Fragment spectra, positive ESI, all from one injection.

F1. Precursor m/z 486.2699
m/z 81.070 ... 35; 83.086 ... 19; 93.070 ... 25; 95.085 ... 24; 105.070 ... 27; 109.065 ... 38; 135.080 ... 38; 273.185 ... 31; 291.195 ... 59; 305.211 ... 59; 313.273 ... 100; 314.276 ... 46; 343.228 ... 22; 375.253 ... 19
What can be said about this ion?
Small ions: 105.070 C8H9+, 95.085 C7H11+, 93.070 C7H9+, 83.086 C6H11+, 81.070 C6H9+. Candidate ion formulas, none certain: C24H40NO9+ (score 0.49, explains 94%). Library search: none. Retention time: 318 s.

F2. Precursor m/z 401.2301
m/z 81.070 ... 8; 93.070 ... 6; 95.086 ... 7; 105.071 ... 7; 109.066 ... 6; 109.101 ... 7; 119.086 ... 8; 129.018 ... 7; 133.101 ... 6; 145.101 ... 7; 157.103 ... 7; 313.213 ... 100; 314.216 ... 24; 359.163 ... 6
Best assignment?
Small ions: 145.101 C11H13+, 133.101 C10H13+, 119.086 C9H11+, 109.101 C8H13+, 105.071 C8H9+, 95.086 C7H11+, 93.070 C7H9+, 81.070 C6H9+. No formula scored well. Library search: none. Retention time: 334 s.

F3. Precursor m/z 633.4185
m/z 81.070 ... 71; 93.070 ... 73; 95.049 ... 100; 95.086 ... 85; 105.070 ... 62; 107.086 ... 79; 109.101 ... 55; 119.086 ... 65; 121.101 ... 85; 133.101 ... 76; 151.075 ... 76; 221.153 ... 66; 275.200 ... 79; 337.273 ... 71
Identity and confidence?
C31H62NaO11+; most likely C31H62O11 as [M+Na]+. No structure assigned. This ion alone may not settle the call. Retention time: 336 s.

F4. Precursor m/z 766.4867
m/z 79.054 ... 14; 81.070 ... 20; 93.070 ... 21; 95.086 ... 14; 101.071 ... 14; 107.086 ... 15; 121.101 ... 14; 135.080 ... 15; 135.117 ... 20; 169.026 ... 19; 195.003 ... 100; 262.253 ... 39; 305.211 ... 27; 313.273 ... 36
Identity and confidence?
Small ions: 135.117 C10H15+, 121.101 C9H13+, 107.086 C8H11+, 101.071 C4H9N2O+, 95.086 C7H11+, 93.070 C7H9+, 81.070 C6H9+, 79.054 C6H7+. No formula scored well. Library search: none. Retention time: 354 s.

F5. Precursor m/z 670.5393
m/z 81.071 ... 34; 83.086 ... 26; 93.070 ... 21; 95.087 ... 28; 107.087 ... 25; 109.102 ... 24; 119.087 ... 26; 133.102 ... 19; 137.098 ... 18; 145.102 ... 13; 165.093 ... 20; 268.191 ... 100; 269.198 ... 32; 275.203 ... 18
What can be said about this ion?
Assigned ions: 268.191 C15H26NO3+, 81.071 C6H9+. Best ion formula, uncertain: C42H72NO5+. Retention time: 419 s.

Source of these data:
Source: Zea mays with Bacillus subtilis
Instrument: Q-Exactive
Preparation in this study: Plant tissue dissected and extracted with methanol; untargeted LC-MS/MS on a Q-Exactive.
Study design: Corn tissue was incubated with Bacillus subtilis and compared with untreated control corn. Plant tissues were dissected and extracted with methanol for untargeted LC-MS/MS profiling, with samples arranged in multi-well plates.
This injection: extract: methanol; material: corn plant tissue; treatment: Bacillus subtilis inoculation
Title: Corn-Bacillus Interaction V
Tags: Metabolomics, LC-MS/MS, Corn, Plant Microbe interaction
